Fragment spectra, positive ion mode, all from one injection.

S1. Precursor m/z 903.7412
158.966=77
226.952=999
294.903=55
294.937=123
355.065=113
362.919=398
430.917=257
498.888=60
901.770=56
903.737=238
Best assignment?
Best ion formula, uncertain: C57H100NaO6+. This ion alone may not settle the call. Much of the strong signal is not assigned to this ion. RT = 682 s

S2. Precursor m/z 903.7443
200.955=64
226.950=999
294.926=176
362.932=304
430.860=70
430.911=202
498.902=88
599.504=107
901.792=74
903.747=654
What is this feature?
Best ion formula, uncertain: C59H99O6+. Much of the strong signal is not assigned to this ion. RT = 618 s

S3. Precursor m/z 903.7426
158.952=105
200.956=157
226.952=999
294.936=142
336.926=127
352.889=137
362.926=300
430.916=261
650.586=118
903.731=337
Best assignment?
Best ion formula, uncertain: C57H100NaO6+. This ion alone may not settle the call. Much of the strong signal is not assigned to this ion. RT = 547 s

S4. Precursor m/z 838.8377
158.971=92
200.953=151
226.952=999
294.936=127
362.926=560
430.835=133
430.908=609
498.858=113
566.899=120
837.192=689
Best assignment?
Probably not a sample metabolite as such: salt cluster ion, C12H12O24Na13+. This scan alone may not settle the call. Estimated probability 0.70. RT = 536 s

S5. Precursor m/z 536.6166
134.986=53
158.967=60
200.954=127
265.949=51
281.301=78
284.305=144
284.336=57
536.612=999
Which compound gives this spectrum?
Best ion formula, uncertain: C37H78N+. This scan alone may not settle the call. RT = 544 s

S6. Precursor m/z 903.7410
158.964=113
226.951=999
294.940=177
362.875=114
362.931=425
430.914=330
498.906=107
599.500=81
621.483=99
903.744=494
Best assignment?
Best ion formula, uncertain: C57H100NaO6+. This ion alone may not settle the call. Much of the strong signal is not assigned to this ion. RT = 651 s

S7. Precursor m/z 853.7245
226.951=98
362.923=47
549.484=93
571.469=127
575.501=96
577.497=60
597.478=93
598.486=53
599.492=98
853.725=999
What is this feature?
Best ion formula, uncertain: C55H97O6+. This scan alone may not settle the call. RT = 728 s

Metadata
MS platform: maXis
Sample metadata: run type: blank; method: positive mode LC-MS/MS, maXis
Study: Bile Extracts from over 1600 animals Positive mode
